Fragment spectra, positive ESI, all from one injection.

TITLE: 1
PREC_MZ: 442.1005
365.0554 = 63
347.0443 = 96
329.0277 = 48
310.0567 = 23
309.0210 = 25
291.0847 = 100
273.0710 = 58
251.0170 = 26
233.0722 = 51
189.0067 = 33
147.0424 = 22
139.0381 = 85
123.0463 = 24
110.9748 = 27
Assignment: Unassigned. RT = 179 s

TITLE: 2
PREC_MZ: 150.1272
138.0920 = 7
136.0214 = 6
135.1418 = 9
135.1044 = 56 "C9H13N+•"
134.1225 = 9
134.0963 = 100 "C9H12N+ (loss of CH4)"
121.0820 = 8
120.0814 = 7 "C8H10N+ (loss of C2H6)"
119.0648 = 12
106.0678 = 11
105.0353 = 7
102.0476 = 12
93.0718 = 7
91.0562 = 8
Assignment: The ion is C10H16N+. This scan alone may not settle the call. RT = 180 s

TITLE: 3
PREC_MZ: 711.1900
427.1003 = 25 "C22H19O9+"
410.0898 = 20
409.0917 = 29 "C22H17O8+"
366.1331 = 24
365.1328 = 100 "C29H17+"
301.0678 = 25
291.0844 = 39 "C15H15O6+"
289.0710 = 53 "C15H13O6+"
287.0583 = 18
271.0602 = 25 "C15H11O5+"
247.0585 = 38 "C13H11O5+"
163.0409 = 24
139.0379 = 68 "C7H7O3+"
127.0396 = 43
Assignment: Best ion formula, uncertain: C35H35O16+. Likely class: Flavonoids. RT = 180 s

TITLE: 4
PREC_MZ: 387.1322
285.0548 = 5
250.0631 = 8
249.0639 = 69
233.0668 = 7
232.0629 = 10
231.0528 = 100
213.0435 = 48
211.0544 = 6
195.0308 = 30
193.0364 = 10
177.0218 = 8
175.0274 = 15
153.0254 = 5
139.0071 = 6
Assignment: Reads as metal adduct ion. RT = 210 s

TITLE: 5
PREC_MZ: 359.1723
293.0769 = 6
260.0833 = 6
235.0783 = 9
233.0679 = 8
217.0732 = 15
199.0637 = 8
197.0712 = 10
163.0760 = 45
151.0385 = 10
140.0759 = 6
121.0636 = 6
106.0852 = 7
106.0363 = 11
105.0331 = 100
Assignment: By mass alone: 106.0852 C4H12NO2+. RT = 213 s

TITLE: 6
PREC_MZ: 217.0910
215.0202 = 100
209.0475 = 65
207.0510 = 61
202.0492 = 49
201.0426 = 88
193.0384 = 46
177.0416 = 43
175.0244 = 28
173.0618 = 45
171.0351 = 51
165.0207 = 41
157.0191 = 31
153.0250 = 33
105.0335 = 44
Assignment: No confident match or formula. RT = 237 s

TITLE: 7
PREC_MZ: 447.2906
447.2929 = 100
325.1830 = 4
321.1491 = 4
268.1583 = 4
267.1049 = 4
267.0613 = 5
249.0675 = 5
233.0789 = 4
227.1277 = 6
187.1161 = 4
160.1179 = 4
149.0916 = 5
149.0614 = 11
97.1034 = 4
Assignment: By mass alone: 149.0916 C5H13N2O3+. RT = 279 s

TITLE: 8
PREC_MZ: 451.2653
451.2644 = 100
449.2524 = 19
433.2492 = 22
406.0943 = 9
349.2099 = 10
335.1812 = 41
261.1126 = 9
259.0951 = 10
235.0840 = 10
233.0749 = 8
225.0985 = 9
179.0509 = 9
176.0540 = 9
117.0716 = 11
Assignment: Unassigned. RT = 282 s

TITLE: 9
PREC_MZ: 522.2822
520.2867 = 8
338.2720 = 30
337.2717 = 100 "C21H37O3+ (loss of C3H8NO6P)"
337.1068 = 8
311.1853 = 7 "C17H27O5+"
263.2321 = 8
184.0706 = 10
173.0207 = 7 "C3H10O6P+"
167.1062 = 8 "C10H15O2+"
149.0637 = 6
147.1215 = 6
123.1167 = 6 "C9H15+"
105.0681 = 7
97.0627 = 6
Assignment: Best ion formula, uncertain: C24H45NO9P+. Likely class: Glycerophospholipids. RT = 377 s

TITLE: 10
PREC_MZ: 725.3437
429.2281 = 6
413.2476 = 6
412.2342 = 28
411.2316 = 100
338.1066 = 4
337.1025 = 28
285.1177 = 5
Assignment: Best ion formula, uncertain: C38H54NaO12+. RT = 389 s

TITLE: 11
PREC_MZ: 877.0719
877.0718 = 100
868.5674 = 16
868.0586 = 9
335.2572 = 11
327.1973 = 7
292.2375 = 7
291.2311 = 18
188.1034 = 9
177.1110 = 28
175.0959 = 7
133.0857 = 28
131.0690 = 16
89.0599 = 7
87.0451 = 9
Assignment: By mass alone: 133.0857 C6H13O3+, 89.0599 C4H9O2+. Commonly read as 133.0857 (polyethylene glycol unit), 89.0599 (polyethylene glycol unit), though other structures fit. RT = 411 s

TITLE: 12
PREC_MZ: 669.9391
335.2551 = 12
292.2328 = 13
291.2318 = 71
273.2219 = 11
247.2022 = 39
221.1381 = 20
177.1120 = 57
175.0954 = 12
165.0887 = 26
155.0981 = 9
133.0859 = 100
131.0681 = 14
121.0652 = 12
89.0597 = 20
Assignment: By mass alone: 133.0859 C6H13O3+, 121.0652 C8H9O+, 89.0597 C4H9O2+. Commonly read as 133.0859 (polyethylene glycol unit), 89.0597 (polyethylene glycol unit), though other structures fit. RT = 418 s

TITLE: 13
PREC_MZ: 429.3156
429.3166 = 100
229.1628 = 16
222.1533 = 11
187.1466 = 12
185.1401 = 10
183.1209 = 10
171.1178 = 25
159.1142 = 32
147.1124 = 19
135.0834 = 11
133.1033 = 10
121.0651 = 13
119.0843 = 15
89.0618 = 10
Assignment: By mass alone: 147.1124 C6H15N2O2+, 121.0651 C8H9O+. RT = 460 s

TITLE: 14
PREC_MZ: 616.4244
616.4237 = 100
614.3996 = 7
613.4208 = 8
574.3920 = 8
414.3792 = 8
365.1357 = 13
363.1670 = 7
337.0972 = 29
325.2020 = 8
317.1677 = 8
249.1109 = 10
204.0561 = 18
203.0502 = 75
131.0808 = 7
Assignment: By mass alone: 131.0808 C5H11N2O2+. RT = 506 s

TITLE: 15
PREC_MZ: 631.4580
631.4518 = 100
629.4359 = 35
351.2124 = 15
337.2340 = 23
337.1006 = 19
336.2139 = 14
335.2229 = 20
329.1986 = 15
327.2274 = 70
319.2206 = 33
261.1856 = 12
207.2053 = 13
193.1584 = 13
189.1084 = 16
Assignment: No annotation. RT = 540 s

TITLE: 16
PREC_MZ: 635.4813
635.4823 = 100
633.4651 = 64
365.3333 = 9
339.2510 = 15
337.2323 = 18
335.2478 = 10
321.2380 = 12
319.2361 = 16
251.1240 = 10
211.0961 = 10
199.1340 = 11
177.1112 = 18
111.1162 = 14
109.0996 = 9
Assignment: By mass alone: 111.1162 C8H15+. RT = 556 s

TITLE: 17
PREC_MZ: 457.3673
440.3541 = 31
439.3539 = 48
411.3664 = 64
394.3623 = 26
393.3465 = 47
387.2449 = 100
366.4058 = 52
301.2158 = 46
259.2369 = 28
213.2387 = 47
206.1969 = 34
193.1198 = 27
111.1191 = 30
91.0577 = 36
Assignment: Best ion formula, uncertain: C30H49O3+. Some main peaks are unassigned, so the spectrum may be mixed. RT = 570 s

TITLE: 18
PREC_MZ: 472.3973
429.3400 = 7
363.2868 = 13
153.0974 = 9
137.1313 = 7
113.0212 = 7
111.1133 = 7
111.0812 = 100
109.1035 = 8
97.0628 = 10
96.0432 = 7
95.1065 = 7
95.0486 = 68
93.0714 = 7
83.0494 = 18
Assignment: Best ion formula, uncertain: C27H54NO5+. RT = 586 s

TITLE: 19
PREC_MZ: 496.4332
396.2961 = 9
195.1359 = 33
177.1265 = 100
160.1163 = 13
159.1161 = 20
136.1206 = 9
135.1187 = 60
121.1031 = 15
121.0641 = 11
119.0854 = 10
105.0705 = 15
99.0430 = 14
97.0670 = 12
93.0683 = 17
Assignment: By mass alone: 159.1161 C12H15+, 119.0854 C9H11+. RT = 658 s

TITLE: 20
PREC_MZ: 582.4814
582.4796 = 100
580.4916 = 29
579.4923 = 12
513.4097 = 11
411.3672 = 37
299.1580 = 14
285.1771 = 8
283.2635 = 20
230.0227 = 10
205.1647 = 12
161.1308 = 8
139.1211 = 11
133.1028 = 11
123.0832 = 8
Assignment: Not annotated. RT = 699 s

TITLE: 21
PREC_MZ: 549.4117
549.4111 = 100 "precursor"
547.4513 = 5
461.3579 = 8 "C27H50NaO4+ (loss of C4H8O2)"
440.3790 = 15
439.3773 = 27 "C27H51O4+ (loss of C4H7NaO2)"
383.3114 = 5 "C21H44NaO4+ (loss of C10H14O2)"
355.2785 = 5
321.2068 = 10
299.2184 = 30 "C15H32NaO4+"
293.1702 = 4 "C15H26NaO4+"
271.1878 = 14 "C13H28NaO4+"
155.1431 = 9 "C10H19O+"
127.1117 = 6 "C8H15O+"
95.0866 = 14
Assignment: Best ion formula, uncertain: C31H58NaO6+. RT = 709 s

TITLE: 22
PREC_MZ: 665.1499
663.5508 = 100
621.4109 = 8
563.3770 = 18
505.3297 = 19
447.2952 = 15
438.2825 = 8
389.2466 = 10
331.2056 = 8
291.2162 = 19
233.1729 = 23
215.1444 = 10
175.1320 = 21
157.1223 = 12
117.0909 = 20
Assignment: By mass alone: 157.1223 C9H17O2+, 117.0909 C6H13O2+. RT = 734 s

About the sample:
Source: Homo sapiens
Acquired on: maXis
Study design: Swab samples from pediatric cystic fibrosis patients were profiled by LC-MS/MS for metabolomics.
Sample: method: maXis LC-MS/MS; clinical group: pediatric cystic fibrosis
Title: Pediatric CF samples
